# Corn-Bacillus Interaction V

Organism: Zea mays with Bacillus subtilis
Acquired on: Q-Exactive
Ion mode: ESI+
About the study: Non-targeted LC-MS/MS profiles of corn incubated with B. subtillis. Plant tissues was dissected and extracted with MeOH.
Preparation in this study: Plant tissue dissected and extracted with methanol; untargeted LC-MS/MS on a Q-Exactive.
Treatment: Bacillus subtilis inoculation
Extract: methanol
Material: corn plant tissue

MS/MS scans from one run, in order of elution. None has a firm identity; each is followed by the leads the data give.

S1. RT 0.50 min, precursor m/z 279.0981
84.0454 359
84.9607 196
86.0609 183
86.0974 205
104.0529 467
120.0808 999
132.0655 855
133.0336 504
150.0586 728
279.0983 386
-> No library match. No confident formula. Small ions: 132.0655 C5H10NO3+, 120.0808 C8H10N+.

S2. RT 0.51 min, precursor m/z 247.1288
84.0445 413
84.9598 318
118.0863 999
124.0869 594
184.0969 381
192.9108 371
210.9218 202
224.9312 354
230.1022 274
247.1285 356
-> Ion C10H19N2O5+, likely [M+H]+ of C10H18N2O5; structure open.

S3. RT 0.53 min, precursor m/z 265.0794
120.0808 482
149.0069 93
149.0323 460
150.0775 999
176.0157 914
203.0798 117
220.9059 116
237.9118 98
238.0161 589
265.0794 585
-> Ion formula C10H14N2NaO5+; adduct and structure open.

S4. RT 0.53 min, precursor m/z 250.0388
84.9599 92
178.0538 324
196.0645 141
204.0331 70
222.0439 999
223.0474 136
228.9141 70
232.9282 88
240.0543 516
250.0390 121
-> Likely calcium adduct ion: CaC10H12NO4+.

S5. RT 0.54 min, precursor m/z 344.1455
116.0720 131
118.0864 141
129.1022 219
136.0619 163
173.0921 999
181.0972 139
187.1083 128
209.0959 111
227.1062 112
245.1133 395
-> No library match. Ranked ion formulas (unconfirmed): C14H22N3O7+ 0.21. Small ions: 173.0921 C7H13N2O3+, 136.0619 C5H6N5+, 129.1022 C6H13N2O+, 118.0864 C5H12NO2+.

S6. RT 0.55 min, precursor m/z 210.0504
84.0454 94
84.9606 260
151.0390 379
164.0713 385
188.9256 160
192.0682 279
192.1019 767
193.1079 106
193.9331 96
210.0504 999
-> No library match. No confident formula.

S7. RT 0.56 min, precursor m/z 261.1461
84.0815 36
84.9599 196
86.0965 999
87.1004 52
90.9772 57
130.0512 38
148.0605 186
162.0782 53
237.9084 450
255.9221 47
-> Ion formula probably C11H21N2O5+. This scan alone may not settle the call.
Assigned peaks: 148.0605 C5H10NO4+; 86.0965 C5H12N+

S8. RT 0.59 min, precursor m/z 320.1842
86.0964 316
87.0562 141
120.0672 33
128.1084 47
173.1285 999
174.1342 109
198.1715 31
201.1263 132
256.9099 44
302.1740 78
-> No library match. Ranked ion formulas (unconfirmed): C14H22N7O2+ 0.13. Small ions: 173.1285 C8H17N2O2+, 86.0964 C5H12N+.

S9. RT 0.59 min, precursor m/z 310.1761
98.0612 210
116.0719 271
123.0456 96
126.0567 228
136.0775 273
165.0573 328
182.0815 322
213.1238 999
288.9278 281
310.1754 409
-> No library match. Ranked ion formulas (unconfirmed): C15H24N3O4+ 0.12.

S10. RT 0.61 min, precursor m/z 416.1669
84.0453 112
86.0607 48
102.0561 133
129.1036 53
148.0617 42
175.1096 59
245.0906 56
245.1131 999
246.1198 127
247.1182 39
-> Ion formula probably C17H26N3O9+.
Assigned peaks: 245.1131 C10H17N2O5+; 86.0607 C4H8NO+; 84.0453 C4H6NO+

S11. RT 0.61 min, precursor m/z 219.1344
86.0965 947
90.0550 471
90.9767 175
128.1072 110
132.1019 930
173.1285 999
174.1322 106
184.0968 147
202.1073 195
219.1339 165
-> Tentatively Serylleucine, CC(C)CC(NC(=O)C(N)CO)C(=O)O or a related isomer (C9H18N2O4, [M+H]+). Likely class: Carboxylic acids and derivatives.
Ranked candidates for C9H18N2O4 [M+H]+: Serylleucine, CC(C)CC(NC(=O)C(N)CO)C(=O)O: 0.19; Ser-Ile, CCC(C)C(NC(=O)C(N)CO)C(=O)O: 0.19; none of these: 0.62
Assigned peaks: 219.1339 C9H19N2O4+ precursor; 202.1073 C9H16NO4+ (NH3 lost); 184.0968 C9H14NO3+ (H2O + NH3 lost); 173.1285 C8H17N2O2+ (CH2O2 lost); 132.1019 C6H14NO2+ (C3H5NO2 lost); 128.1072 C7H14NO+ (C2H5NO3 lost); 90.0550 C3H8NO2+; 86.0965 C5H12N+

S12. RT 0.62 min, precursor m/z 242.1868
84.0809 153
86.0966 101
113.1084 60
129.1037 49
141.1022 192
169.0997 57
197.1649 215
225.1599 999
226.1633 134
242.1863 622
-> Ion C12H24N3O2+, likely [M+H]+ of C12H23N3O2; structure open.
Ranked candidates for C12H23N3O2 [M+H]+: 3-(4-aminobutyl)-6-(2-methylpropyl)piperazine-2,5-dione, CC(C)CC1NC(=O)C(CCCCN)NC1=O: 0.40; 3-(4-aminobutyl)-6-[(2S)-butan-2-yl]piperazine-2,5-dione, CCC(C)C1NC(=O)C(CCCCN)NC1=O (in silico): 0.10; none of these: 0.50
Assigned peaks: 242.1863 C12H24N3O2+ precursor; 225.1599 C12H21N2O2+ (NH3 lost); 197.1649 C11H21N2O+ (CH3NO lost); 141.1022 C7H13N2O+; 86.0966 C5H12N+; 84.0809 C5H10N+

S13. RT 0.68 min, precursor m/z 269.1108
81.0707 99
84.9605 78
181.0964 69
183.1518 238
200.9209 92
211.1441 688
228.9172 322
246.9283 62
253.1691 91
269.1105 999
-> Ion formula C10H18N2NaO5+; adduct and structure open. Another ion of the same compound would help confirm this. Much of the strong signal is not assigned to this ion.

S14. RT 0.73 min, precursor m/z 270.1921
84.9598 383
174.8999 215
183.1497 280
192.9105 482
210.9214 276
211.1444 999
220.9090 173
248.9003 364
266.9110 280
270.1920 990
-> Ion C12H24N5O2+, likely [M+H]+ of C12H23N5O2; structure open.

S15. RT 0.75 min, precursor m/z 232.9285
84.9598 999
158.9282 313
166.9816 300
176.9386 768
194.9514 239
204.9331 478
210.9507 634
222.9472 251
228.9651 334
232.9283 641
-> Reads as inorganic or metal-containing ion.
